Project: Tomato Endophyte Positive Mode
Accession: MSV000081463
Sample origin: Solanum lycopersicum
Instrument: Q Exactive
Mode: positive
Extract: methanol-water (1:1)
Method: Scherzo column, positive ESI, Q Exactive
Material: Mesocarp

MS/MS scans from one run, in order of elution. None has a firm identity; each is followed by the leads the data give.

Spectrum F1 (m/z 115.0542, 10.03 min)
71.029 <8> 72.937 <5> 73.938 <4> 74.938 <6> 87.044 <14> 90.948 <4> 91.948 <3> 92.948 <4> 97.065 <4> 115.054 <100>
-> The ion is C9H7+. May be an in-source fragment.

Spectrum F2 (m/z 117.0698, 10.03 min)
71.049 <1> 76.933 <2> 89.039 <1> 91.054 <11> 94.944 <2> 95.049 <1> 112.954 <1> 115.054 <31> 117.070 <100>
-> The ion is C9H9+.

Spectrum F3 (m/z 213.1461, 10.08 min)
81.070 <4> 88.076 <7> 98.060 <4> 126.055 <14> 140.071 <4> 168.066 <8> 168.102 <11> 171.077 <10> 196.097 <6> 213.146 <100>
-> Small ions: 140.071 C7H10NO2+. No confident formula. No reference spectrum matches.

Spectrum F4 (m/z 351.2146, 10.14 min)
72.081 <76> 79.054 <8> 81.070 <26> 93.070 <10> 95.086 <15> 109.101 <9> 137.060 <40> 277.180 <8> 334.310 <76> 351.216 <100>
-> The ion is C20H31O5+. A better scan would help confirm this.

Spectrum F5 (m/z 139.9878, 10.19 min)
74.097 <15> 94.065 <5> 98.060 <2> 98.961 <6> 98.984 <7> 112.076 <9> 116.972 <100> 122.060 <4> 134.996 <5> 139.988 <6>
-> Reads as inorganic or metal-containing ion.

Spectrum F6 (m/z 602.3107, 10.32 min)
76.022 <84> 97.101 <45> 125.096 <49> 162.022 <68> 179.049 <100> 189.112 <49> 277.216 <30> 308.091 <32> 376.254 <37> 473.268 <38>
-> Likely formula C28H47N3O9S ([M+H]+, ion C28H48N3O9S+). Likely class: Carboxylic acids and derivatives.
Annotated peaks: m/z 473.268 C23H41N2O6S+; m/z 376.254 C22H36N2OS+•; m/z 277.216 C18H29O2+; m/z 189.112 C9H17O4+; m/z 162.022 C5H8NO3S+; m/z 125.096 C8H13O+; m/z 97.101 C7H13+; m/z 76.022 C2H6NS+

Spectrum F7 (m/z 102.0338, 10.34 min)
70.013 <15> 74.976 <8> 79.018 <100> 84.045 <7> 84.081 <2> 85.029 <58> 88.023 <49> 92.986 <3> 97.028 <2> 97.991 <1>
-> No confident formula. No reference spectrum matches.

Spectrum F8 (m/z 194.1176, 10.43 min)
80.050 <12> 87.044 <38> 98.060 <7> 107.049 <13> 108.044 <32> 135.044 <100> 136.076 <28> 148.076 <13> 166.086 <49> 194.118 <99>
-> Likely formula C11H15NO2 ([M+H]+, ion C11H16NO2+).
Annotated peaks: m/z 194.118 C11H16NO2+ precursor; m/z 166.086 C9H12NO2+; m/z 148.076 C9H10NO+; m/z 136.076 C8H10NO+; m/z 135.044 C8H7O2+; m/z 108.044 C6H6NO+; m/z 107.049 C7H7O+; m/z 98.060 C5H8NO+; m/z 87.044 C4H7O2+; m/z 80.050 C5H6N+
Candidates, with the chance of each: isoproterenol, CC(C)NCC(O)c1ccc(O)c(O)c1 as [M+H-H2O]+, p=5%; 2-phenyl-2-(propylamino)acetic acid, CCCNC(C(=O)O)c1ccccc1 as [M+H]+, p=5%; 2-phenyl-2-(propan-2-ylamino)acetic acid, CC(C)NC(C(=O)O)c1ccccc1 as [M+H]+, p=3%; not listed, p=87%

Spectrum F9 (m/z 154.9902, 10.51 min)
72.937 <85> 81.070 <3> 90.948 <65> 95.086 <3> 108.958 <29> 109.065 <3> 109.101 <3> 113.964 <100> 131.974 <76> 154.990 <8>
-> Reads as inorganic or metal-containing ion.

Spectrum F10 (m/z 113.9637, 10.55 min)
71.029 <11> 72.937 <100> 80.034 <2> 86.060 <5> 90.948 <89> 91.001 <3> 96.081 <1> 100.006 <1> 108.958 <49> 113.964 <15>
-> Reads as iron adduct ion (FeC2H4NO+).

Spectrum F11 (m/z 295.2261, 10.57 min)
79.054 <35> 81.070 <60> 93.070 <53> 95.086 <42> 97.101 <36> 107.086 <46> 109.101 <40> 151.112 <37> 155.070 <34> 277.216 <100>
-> A weak lead: FA 18:3;O, C18H30O3, [M+H]+.
Annotated peaks: m/z 277.216 C18H29O2+; m/z 155.070 C8H11O3+; m/z 151.112 C10H15O+; m/z 109.101 C8H13+; m/z 107.086 C8H11+; m/z 97.101 C7H13+; m/z 95.086 C7H11+; m/z 93.070 C7H9+; m/z 81.070 C6H9+; m/z 79.054 C6H7+

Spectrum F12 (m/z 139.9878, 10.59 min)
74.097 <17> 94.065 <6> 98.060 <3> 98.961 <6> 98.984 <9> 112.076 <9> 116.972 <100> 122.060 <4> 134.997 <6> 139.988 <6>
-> Reads as inorganic or metal-containing ion.

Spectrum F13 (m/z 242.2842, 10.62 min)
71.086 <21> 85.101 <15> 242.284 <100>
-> The ion is C16H36N+. Likely class: Organonitrogen compounds.
Annotated peaks: m/z 242.284 C16H36N+ precursor; m/z 85.101 C6H13+; m/z 71.086 C5H11+

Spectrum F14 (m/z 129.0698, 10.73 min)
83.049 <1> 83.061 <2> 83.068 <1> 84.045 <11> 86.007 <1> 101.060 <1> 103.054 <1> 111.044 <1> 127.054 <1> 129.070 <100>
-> Tentative composition C10H9+.

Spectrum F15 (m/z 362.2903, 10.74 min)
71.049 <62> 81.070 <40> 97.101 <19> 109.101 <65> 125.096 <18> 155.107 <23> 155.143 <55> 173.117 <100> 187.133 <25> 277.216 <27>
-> A weak lead: FA 19:1;O3, C19H36O5, [M+NH4]+.
Annotated peaks: m/z 277.216 C18H29O2+; m/z 187.133 C10H19O3+; m/z 173.117 C9H17O3+; m/z 155.143 C10H19O+; m/z 155.107 C9H15O2+; m/z 125.096 C8H13O+; m/z 109.101 C8H13+; m/z 97.101 C7H13+; m/z 81.070 C6H9+; m/z 71.049 C4H7O+

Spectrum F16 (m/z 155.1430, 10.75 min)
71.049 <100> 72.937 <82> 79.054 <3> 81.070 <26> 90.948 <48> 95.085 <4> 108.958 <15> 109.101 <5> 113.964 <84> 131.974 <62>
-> Likely formula C10H18O ([M+H]+, ion C10H19O+). Much of the strong signal is not assigned to this ion.

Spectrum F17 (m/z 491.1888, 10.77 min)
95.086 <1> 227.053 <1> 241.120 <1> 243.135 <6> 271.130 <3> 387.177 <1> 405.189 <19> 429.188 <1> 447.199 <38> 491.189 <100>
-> Likely formula C23H32O10 ([M+Na]+, ion C23H32NaO10+).
Annotated peaks: m/z 491.189 C23H32NaO10+ precursor; m/z 447.199 C22H32NaO8+; m/z 405.189 C20H30NaO7+; m/z 271.130 C15H20NaO3+; m/z 243.135 C14H20NaO2+

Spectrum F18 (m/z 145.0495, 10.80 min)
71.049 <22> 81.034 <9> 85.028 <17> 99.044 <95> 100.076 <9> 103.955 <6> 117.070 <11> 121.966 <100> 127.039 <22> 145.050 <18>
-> The ion is C6H9O4+.
Annotated peaks: m/z 145.050 C6H9O4+ precursor; m/z 127.039 C6H7O3+; m/z 99.044 C5H7O2+; m/z 85.028 C4H5O2+; m/z 81.034 C5H5O+; m/z 71.049 C4H7O+

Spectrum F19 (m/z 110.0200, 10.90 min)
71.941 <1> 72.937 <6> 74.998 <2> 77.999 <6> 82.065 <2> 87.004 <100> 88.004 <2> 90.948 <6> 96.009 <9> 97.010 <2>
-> Reads as magnesium adduct ion (MgC2H4N3O+). A better scan would help confirm this.

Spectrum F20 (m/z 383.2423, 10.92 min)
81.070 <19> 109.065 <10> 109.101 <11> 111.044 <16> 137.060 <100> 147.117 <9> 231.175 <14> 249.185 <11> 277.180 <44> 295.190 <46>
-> Likely formula C21H34O6 ([M+H]+, ion C21H35O6+).
Annotated peaks: m/z 295.190 C17H27O4+; m/z 277.180 C17H25O3+; m/z 249.185 C16H25O2+; m/z 231.175 C16H23O+; m/z 147.117 C11H15+; m/z 137.060 C8H9O2+; m/z 111.044 C6H7O2+; m/z 109.101 C8H13+; m/z 109.065 C7H9O+; m/z 81.070 C6H9+

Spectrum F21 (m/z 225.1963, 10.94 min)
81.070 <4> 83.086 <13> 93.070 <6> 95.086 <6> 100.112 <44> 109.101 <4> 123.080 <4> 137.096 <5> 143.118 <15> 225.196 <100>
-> Tentatively Dicyclohexylurea, O=C(NC1CCCCC1)NC1CCCCC1 (C13H24N2O, [M+H]+).
Annotated peaks: m/z 225.196 C13H25N2O+ precursor; m/z 143.118 C7H15N2O+; m/z 137.096 C9H13O+; m/z 123.080 C8H11O+; m/z 109.101 C8H13+; m/z 100.112 C6H14N+; m/z 95.086 C7H11+; m/z 93.070 C7H9+; m/z 83.086 C6H11+; m/z 81.070 C6H9+
Candidates for C13H24N2O [M+H]+, with the chance of each: Dicyclohexylurea, O=C(NC1CCCCC1)NC1CCCCC1, p=67%; not listed, p=33%

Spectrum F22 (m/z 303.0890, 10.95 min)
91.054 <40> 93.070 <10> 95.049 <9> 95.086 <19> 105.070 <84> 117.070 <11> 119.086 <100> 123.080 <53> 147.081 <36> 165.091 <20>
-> Tentative composition C16H15O6+.
Annotated peaks: m/z 147.081 C10H11O+; m/z 123.080 C8H11O+; m/z 119.086 C9H11+; m/z 117.070 C9H9+; m/z 105.070 C8H9+; m/z 95.049 C6H7O+; m/z 93.070 C7H9+; m/z 91.054 C7H7+

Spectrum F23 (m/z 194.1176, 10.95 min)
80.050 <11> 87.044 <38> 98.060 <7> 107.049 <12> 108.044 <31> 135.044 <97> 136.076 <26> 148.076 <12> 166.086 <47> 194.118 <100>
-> Likely formula C11H15NO2 ([M+H]+, ion C11H16NO2+).
Annotated peaks: m/z 194.118 C11H16NO2+ precursor; m/z 166.086 C9H12NO2+; m/z 148.076 C9H10NO+; m/z 136.076 C8H10NO+; m/z 135.044 C8H7O2+; m/z 108.044 C6H6NO+; m/z 107.049 C7H7O+; m/z 98.060 C5H8NO+; m/z 87.044 C4H7O2+; m/z 80.050 C5H6N+
Candidates, with the chance of each: isoproterenol, CC(C)NCC(O)c1ccc(O)c(O)c1 as [M+H-H2O]+, p=5%; 2-phenyl-2-(propylamino)acetic acid, CCCNC(C(=O)O)c1ccccc1 as [M+H]+, p=5%; 2-phenyl-2-(propan-2-ylamino)acetic acid, CC(C)NC(C(=O)O)c1ccccc1 as [M+H]+, p=3%; not listed, p=87%

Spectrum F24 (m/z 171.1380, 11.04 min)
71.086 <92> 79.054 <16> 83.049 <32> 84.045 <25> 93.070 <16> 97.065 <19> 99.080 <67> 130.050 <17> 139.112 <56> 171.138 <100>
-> Likely formula C10H18O2 ([M+H]+, ion C10H19O2+).
Annotated peaks: m/z 171.138 C10H19O2+ precursor; m/z 139.112 C9H15O+; m/z 99.080 C6H11O+; m/z 97.065 C6H9O+; m/z 93.070 C7H9+; m/z 83.049 C5H7O+; m/z 79.054 C6H7+; m/z 71.086 C5H11+

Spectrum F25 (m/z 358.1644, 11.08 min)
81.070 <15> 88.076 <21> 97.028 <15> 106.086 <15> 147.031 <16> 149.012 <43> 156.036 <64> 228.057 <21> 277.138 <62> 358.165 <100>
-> Tentative composition C20H24NO5+. This spectrum alone may not be enough to confirm it.

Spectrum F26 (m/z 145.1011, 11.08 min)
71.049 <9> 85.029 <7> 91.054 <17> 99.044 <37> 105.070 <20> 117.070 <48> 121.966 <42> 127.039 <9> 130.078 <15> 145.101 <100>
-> Tentative composition C11H13+.

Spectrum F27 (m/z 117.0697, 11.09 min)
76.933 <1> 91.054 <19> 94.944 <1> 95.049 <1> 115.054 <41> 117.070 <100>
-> The ion is C9H9+.

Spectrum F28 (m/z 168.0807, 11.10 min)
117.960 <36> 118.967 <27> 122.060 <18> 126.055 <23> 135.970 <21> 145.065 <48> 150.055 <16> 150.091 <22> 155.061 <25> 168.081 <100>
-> No confident formula. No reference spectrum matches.

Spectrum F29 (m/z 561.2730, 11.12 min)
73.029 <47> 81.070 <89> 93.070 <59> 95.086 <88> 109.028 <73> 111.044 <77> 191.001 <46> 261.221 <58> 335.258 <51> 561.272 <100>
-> Tentative composition C27H45O10S+.
Annotated peaks: m/z 561.272 C27H45O10S+ precursor; m/z 335.258 C21H35O3+; m/z 261.221 C18H29O+; m/z 191.001 C6H7O5S+; m/z 111.044 C6H7O2+; m/z 109.028 C6H5O2+; m/z 95.086 C7H11+; m/z 93.070 C7H9+; m/z 81.070 C6H9+; m/z 73.029 C3H5O2+

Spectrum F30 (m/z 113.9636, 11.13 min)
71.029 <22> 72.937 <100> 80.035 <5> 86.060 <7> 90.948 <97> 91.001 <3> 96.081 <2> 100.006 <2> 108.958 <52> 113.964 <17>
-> Reads as iron adduct ion (FeC2H4NO+).

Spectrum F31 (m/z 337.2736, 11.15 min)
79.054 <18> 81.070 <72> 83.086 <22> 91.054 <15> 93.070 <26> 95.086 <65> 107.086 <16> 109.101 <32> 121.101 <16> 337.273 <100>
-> A weak lead: MG 18:2, C21H38O4, [M+H-H2O]+.
Annotated peaks: m/z 337.273 C21H37O3+ precursor; m/z 121.101 C9H13+; m/z 109.101 C8H13+; m/z 107.086 C8H11+; m/z 95.086 C7H11+; m/z 93.070 C7H9+; m/z 91.054 C7H7+; m/z 83.086 C6H11+; m/z 81.070 C6H9+; m/z 79.054 C6H7+

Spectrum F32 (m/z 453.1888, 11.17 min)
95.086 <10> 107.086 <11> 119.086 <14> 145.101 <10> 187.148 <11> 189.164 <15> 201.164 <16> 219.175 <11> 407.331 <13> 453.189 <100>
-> Tentative composition C24H30NaO7+. This spectrum alone may not be enough to confirm it.
Annotated peaks: m/z 453.189 C24H30NaO7+ precursor; m/z 219.175 C15H23O+; m/z 201.164 C15H21+; m/z 189.164 C14H21+; m/z 187.148 C14H19+; m/z 145.101 C11H13+; m/z 119.086 C9H11+; m/z 107.086 C8H11+; m/z 95.086 C7H11+

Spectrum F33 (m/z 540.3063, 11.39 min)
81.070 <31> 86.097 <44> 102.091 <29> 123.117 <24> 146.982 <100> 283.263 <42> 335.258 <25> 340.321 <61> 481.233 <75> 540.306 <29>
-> Probably LPC 18:3, C26H48NO7P, as [M+Na]+.
Annotated peaks: m/z 540.306 C26H48NNaO7P+ precursor; m/z 481.233 C23H39NaO7P+; m/z 340.321 C21H42NO2+; m/z 335.258 C21H35O3+; m/z 283.263 C18H35O2+; m/z 146.982 C2H5NaO4P+; m/z 123.117 C9H15+; m/z 102.091 C5H12NO+; m/z 86.097 C5H12N+; m/z 81.070 C6H9+

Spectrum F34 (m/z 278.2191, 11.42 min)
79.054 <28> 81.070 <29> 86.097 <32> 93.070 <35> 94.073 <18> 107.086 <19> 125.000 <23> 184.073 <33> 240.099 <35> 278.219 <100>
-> Small ions: 86.097 C5H12N+, 81.070 C6H9+. No confident formula. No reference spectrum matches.
